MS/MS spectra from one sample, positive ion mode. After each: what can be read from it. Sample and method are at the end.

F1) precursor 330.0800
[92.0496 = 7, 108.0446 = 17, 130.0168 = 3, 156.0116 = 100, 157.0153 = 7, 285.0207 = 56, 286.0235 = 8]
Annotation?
Ranked ion formulas (unconfirmed): C17H16NO4S+, score 0.70. Top candidate: [M+H]+ of C17H15NO4S. Under C17H16NO4S+: peaks explained: 285.0207 C15H9O4S+, 156.0116 C6H6NO2S+, 108.0446 C6H6NO+, 92.0496 C6H6N+. Precursor loses C2H7N to 285.0207. RT = 2.2 min

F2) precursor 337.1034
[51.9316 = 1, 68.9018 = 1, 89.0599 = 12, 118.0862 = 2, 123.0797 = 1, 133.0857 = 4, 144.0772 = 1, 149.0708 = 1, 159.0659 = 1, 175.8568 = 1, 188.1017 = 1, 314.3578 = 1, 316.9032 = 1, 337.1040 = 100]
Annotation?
By mass alone: 118.0862 C5H12NO2+, 89.0599 C4H9O2+. Possible markers: 89.0599 (polyethylene glycol unit). RT = 2.2 min

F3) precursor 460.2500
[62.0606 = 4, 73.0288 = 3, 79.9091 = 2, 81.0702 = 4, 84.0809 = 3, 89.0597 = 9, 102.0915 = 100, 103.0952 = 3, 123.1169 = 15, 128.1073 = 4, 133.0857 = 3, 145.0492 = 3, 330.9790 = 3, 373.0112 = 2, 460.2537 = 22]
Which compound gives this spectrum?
Ranked ion formulas (unconfirmed): C29H34NO4+, score 0.34. By mass alone: 123.1169 C9H15+, 89.0597 C4H9O2+. RT = 2.2 min

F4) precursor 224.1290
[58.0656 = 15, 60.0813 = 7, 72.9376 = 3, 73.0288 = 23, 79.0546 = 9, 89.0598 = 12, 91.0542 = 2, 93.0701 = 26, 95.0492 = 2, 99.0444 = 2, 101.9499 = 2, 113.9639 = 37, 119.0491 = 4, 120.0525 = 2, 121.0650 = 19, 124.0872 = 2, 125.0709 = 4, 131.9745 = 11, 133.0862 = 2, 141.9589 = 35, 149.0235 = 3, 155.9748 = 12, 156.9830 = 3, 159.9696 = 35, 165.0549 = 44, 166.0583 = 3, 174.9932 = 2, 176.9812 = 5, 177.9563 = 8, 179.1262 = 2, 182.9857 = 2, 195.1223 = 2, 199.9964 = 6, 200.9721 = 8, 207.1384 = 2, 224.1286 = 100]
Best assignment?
Best ion formula, uncertain: C12H18NO3+. RT = 2.2 min

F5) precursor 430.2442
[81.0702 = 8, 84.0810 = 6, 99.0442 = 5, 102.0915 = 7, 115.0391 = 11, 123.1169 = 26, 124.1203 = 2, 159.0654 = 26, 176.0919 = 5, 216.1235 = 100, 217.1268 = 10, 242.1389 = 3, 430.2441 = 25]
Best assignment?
[M+H]+ of C21H35NO8, probably COC(=O)CCC(=O)OCCN1C(C)(C)CC(OC(=O)CCC(=O)OC)CC1(C)C. RT = 2.2 min.
Fragment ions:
- m/z 430.2441 C21H36NO8+ (precursor)
- m/z 216.1235 C10H18NO4+
- m/z 176.0919 C7H14NO4+
- m/z 159.0654 C7H11O4+ from *CCOC(=O)CCC(=O)OC
- m/z 123.1169 C9H15+
- m/z 115.0391 C5H7O3+ from *C(=O)CCC(=O)OC
- m/z 102.0915 C5H12NO+
- m/z 99.0442 C5H7O2+
- m/z 84.0810 C5H10N+ tetrahydropyridinium (piperidine type)
- m/z 81.0702 C6H9+
Possible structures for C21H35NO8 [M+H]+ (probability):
- 78% COC(=O)CCC(=O)OCCN1C(C)(C)CC(OC(=O)CCC(=O)OC)CC1(C)C
- 22% none of these

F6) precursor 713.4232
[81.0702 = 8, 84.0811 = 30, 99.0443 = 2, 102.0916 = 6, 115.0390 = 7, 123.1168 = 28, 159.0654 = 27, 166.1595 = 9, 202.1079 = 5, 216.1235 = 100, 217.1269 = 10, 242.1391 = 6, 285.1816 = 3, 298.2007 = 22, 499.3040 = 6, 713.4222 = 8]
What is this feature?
Best ion formula, uncertain: C36H61N2O12+. RT = 2.2 min.
Fragment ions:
- m/z 713.4222 C36H61N2O12+ (precursor)
- m/z 499.3040 C25H43N2O8+
- m/z 298.2007 C16H28NO4+
- m/z 242.1391 C12H20NO4+
- m/z 216.1235 C10H18NO4+
- m/z 202.1079 C9H16NO4+
- m/z 166.1595 C11H20N+
- m/z 159.0654 C7H11O4+
- m/z 123.1168 C9H15+
- m/z 115.0390 C5H7O3+
- m/z 102.0916 C5H12NO+
- m/z 84.0811 C5H10N+
- m/z 81.0702 C6H9+

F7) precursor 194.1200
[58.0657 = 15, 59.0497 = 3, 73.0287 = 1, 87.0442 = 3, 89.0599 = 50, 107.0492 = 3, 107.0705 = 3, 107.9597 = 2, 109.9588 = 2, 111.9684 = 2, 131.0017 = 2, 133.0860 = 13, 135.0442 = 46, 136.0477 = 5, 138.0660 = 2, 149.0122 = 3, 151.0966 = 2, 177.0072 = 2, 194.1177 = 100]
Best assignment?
C11H16NO2+; most likely C11H15NO2 as [M+H]+. No structure assigned. RT = 2.2 min.
Fragment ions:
- m/z 194.1177 C11H16NO2+ (precursor)
- m/z 135.0442 C8H7O2+
- m/z 107.0492 C7H7O+
- m/z 87.0442 C4H7O2+
- m/z 59.0497 C3H7O+
- m/z 58.0657 C3H8N+

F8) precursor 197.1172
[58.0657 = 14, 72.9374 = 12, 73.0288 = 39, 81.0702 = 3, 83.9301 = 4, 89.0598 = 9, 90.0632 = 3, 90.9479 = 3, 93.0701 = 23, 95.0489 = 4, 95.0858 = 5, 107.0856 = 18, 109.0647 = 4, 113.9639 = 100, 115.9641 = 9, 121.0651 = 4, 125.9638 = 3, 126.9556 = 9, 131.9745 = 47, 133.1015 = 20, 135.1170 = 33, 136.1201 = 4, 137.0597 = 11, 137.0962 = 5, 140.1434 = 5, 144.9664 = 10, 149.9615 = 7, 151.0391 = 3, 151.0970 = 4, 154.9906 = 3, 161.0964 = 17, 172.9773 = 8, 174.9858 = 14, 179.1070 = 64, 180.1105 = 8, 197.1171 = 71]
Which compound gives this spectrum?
The ion is C11H17O3+. RT = 2.2 min.
Fragment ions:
- m/z 197.1171 C11H17O3+ (precursor)
- m/z 179.1070 C11H15O2+
- m/z 161.0964 C11H13O+
- m/z 137.0962 C9H13O+
- m/z 137.0597 C8H9O2+
- m/z 135.1170 C10H15+
- m/z 133.1015 C10H13+
- m/z 107.0856 C8H11+
- m/z 95.0858 C7H11+
- m/z 93.0701 C7H9+
- m/z 73.0288 C3H5O2+

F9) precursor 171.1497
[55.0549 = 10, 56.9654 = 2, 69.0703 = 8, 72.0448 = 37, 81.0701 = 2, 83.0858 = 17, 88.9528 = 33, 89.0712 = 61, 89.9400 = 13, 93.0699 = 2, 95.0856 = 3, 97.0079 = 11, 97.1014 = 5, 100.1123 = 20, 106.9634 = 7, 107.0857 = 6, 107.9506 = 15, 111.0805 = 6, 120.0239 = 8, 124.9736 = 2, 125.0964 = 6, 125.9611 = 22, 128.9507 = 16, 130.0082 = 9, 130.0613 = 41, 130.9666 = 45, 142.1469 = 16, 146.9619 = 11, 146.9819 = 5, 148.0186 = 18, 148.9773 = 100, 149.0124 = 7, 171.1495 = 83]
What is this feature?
C9H19N2O+; most likely C9H18N2O as [M+H]+. No structure assigned. Some main peaks are unassigned, so the spectrum may be mixed. RT = 2.2 min

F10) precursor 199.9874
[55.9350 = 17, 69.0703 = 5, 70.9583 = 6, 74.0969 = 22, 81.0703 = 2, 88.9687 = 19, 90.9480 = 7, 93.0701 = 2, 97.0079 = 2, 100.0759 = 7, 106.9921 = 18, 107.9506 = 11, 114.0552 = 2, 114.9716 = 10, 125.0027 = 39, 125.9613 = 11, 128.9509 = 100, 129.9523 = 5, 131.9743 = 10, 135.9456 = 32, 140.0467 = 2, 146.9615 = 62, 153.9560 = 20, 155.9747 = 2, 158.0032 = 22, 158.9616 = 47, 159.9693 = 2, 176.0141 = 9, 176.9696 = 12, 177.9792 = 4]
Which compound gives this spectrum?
Likely iron adduct ion: FeC5H8N2O3+. RT = 2.3 min

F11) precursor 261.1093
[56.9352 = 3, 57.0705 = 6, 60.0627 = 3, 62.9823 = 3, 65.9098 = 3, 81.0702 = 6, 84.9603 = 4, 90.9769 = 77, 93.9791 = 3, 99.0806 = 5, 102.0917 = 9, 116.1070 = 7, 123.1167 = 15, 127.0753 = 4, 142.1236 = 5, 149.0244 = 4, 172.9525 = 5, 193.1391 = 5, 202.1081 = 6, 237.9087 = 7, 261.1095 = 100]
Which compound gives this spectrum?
Best ion formula, uncertain: C13H18NaO4+. This ion alone may not settle the call. RT = 2.3 min

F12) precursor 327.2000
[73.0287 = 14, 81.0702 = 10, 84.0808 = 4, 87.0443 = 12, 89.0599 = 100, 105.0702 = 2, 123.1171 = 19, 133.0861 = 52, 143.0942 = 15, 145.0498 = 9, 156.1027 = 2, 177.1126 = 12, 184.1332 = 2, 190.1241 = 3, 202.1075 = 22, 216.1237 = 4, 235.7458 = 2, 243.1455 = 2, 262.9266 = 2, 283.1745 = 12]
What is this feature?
[M+H]+ of C14H30O8, probably heptaethylene glycol, OCCOCCOCCOCCOCCOCCOCCO. Class: Organooxygen compounds. RT = 2.3 min.
Fragment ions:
- m/z 283.1745 C12H27O7+
- m/z 177.1126 C8H17O4+ from *CCOCCOCCOCCO
- m/z 145.0498 C6H9O4+
- m/z 133.0861 C6H13O3+ from *CCOCCOCCO
- m/z 123.1171 C9H15+
- m/z 89.0599 C4H9O2+ from *CCOCCO
- m/z 87.0443 C4H7O2+
- m/z 81.0702 C6H9+
- m/z 73.0287 C3H5O2+
Possible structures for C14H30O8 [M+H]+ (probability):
- 81% heptaethylene glycol, OCCOCCOCCOCCOCCOCCOCCO
- 19% none of these

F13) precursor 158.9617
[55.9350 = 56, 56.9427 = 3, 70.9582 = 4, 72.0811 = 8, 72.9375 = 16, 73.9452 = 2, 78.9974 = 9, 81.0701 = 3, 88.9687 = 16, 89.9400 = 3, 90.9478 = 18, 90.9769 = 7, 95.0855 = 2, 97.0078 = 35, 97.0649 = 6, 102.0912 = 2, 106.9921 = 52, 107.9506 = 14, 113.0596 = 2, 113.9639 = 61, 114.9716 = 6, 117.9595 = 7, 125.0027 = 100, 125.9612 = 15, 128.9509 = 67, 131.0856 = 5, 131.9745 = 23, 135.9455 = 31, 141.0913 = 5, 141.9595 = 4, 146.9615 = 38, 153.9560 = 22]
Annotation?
Reads as inorganic or metal-containing ion. RT = 2.3 min

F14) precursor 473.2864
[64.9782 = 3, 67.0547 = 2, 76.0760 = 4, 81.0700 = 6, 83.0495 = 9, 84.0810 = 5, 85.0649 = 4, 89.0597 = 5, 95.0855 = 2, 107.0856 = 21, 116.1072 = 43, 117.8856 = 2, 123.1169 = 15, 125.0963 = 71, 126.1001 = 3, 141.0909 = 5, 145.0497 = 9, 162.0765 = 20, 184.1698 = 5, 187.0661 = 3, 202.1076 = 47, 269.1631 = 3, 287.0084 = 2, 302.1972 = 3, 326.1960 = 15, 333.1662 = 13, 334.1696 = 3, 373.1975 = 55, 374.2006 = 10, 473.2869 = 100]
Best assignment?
Ranked ion formulas (unconfirmed): C23H41N2O8+, score 0.20. By mass alone: 123.1169 C9H15+, 107.0856 C8H11+, 89.0597 C4H9O2+, 84.0810 C5H10N+, 81.0700 C6H9+, 76.0760 C3H10NO+. RT = 2.3 min

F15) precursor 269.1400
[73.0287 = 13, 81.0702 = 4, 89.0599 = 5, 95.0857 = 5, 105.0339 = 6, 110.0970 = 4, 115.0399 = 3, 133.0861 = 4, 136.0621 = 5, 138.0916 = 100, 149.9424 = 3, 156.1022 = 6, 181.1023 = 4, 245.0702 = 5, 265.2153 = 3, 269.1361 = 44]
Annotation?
Best ion formula, uncertain: C14H21O5+. A better scan would help confirm this. Some main peaks are unassigned, so the spectrum may be mixed. RT = 2.3 min

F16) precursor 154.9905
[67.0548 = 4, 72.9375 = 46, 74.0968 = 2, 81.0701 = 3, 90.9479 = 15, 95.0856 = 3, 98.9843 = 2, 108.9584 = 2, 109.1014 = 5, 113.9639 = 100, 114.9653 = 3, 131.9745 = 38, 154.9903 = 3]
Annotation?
Reads as inorganic or metal-containing ion. RT = 2.4 min

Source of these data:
MS platform: Q Exactive
Run details: method: C18 reverse phase, positive ESI, Q Exactive; run type: blank
Tags: SEED, untargeted metabolomics, fecal
